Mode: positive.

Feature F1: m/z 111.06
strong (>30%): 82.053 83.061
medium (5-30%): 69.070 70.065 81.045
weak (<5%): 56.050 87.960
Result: No annotation. Retention 607 s.

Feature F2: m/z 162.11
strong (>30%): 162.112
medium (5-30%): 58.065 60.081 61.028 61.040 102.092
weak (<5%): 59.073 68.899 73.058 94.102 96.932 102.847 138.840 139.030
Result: No confident match or formula. Retention 607 s.

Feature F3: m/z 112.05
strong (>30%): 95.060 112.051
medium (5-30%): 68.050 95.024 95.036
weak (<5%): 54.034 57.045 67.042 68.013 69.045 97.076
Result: Small ions: 95.024 C4H3N2O+, 68.050 C4H6N+. Retention 608 s.

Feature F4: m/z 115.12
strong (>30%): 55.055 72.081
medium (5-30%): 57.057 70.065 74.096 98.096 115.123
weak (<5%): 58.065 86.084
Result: Unassigned. Retention 609 s.

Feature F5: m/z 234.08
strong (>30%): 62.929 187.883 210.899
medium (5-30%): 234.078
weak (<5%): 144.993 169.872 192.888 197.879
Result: Reads as inorganic or metal-containing ion. Retention 609 s.

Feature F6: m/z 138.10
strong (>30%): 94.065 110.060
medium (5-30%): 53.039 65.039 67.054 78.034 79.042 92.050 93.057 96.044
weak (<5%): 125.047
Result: Unknown. Retention 610 s.

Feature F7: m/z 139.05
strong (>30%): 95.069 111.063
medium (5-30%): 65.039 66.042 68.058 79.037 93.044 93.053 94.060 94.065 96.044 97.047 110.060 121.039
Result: Small ions: 121.039 C6H5N2O+, 96.044 C5H6NO+, 93.044 C5H5N2+, 65.039 C5H5+. Retention 610 s.

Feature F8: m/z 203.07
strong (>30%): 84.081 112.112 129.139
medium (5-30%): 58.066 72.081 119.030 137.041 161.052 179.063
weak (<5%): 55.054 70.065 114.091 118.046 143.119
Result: Small ions: 84.081 C5H10N+, 72.081 C4H10N+, 58.066 C3H8N+. Commonly read as 84.081 (lysine or pipecolate immonium), though other structures fit. Retention 610 s.

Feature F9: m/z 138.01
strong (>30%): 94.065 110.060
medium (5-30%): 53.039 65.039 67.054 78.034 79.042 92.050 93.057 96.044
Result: Small ions: 78.034 C5H4N+. Retention 611 s.

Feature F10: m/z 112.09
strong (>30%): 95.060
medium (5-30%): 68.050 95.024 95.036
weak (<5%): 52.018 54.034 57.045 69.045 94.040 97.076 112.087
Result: No confident match or formula. Retention 611 s.

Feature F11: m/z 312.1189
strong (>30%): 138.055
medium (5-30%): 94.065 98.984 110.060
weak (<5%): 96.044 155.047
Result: Small ions: 138.055 C7H8NO2+, 110.060 C6H8NO+, 94.065 C6H8N+. Retention 611 s.

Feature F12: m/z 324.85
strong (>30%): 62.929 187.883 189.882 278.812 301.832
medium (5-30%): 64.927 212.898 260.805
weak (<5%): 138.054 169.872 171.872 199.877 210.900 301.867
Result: Reads as inorganic or metal-containing ion. Retention 612 s.

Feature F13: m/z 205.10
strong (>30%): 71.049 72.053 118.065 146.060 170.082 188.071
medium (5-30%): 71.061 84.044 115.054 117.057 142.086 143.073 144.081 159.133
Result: Small ions: 142.086 C7H12NO2+, 115.054 C9H7+, 84.044 C4H6NO+, 71.061 C3H7N2+, 71.049 C4H7O+. Commonly read as 84.044 (glutamate or glutamine fragment), though other structures fit. Retention 613 s.

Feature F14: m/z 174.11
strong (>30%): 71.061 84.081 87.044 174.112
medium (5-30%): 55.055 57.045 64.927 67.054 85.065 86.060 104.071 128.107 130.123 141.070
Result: Small ions: 104.071 C4H10NO2+. Retention 613 s.

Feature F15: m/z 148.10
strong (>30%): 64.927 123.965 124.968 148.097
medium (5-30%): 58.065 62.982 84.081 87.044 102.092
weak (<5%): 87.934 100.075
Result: Unassigned. Retention 613 s.

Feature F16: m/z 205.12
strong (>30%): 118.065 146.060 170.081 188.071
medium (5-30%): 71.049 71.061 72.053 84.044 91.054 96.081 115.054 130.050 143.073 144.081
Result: Small ions: 130.050 C5H8NO3+, 96.081 C6H10N+, 84.044 C4H6NO+, 71.061 C3H7N2+, 71.049 C4H7O+. Commonly read as 84.044 (glutamate or glutamine fragment), though other structures fit. Retention 613 s.

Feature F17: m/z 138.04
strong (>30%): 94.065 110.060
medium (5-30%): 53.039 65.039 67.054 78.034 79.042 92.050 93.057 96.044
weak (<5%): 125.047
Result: Unassigned. Retention 614 s.

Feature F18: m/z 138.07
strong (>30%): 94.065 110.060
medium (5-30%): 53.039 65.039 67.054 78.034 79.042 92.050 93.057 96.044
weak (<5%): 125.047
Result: Unknown. Retention 614 s.

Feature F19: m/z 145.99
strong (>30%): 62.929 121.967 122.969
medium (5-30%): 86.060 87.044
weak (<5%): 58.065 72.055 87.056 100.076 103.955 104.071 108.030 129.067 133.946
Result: Reads as inorganic or metal-containing ion. Retention 614 s.

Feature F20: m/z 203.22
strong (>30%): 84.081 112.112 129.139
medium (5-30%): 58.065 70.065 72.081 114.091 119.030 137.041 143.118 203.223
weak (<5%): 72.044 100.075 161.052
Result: No confident match or formula. Retention 615 s.

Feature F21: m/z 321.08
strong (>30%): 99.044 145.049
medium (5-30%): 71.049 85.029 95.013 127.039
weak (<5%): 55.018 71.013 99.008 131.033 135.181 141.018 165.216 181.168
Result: Small ions: 127.039 C6H7O3+, 99.044 C5H7O2+, 95.013 C5H3O2+, 85.029 C4H5O2+, 71.049 C4H7O+. Retention 616 s.

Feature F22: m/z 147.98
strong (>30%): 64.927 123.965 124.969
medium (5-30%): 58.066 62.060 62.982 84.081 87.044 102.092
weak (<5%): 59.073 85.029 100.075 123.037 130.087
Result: Reads as inorganic or metal-containing ion. Retention 616 s.

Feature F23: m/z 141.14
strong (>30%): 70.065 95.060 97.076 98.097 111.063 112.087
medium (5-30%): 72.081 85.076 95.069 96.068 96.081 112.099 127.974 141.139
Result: Small ions: 98.097 C6H12N+, 97.076 C5H9N2+, 96.081 C6H10N+, 85.076 C4H9N2+, 72.081 C4H10N+, 70.065 C4H8N+. Commonly read as 70.065 (proline immonium), though other structures fit. Retention 616 s.

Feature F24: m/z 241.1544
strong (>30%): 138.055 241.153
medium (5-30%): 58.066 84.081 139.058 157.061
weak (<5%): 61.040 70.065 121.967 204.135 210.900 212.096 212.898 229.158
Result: Small ions: 157.061 C6H9N2O3+, 138.055 C7H8NO2+, 84.081 C5H10N+, 58.066 C3H8N+. Retention 616 s.

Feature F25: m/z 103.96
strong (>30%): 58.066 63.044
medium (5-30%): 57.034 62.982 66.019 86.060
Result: No annotation. Retention 617 s.

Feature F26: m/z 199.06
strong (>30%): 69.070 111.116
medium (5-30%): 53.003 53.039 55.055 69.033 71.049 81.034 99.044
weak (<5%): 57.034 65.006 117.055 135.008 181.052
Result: Small ions: 99.044 C5H7O2+, 81.034 C5H5O+, 71.049 C4H7O+, 69.070 C5H9+, 69.033 C4H5O+, 53.039 C4H5+. Retention 617 s.

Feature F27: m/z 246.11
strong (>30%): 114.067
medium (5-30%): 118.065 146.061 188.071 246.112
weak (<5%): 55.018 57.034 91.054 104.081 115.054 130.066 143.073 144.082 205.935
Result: Small ions: 118.065 C8H8N+, 114.067 C4H8N3O+. Retention 617 s.

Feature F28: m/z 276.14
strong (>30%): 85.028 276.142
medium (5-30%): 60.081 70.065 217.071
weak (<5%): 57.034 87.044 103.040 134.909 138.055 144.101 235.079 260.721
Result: Small ions: 70.065 C4H8N+, 60.081 C3H10N+. Retention 618 s.

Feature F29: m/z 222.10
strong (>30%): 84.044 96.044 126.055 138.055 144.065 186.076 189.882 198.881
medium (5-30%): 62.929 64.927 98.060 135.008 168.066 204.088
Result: Small ions: 168.066 C8H10NO3+, 98.060 C5H8NO+, 84.044 C4H6NO+. Commonly read as 84.044 (glutamate or glutamine fragment), though other structures fit. Retention 618 s.

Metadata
Organism: Homo sapiens
Acquired on: Q Exactive
Study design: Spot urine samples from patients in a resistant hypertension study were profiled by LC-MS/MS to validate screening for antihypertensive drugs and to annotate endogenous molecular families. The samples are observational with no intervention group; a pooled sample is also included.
Method: pHILIC, Q Exactive, positive mode MS/MS
Extract: chloroform/methanol/water (1:3:1)
Material: urine
Smoking: NonSmoker
Clinical group: resistant hypertension patients
Title: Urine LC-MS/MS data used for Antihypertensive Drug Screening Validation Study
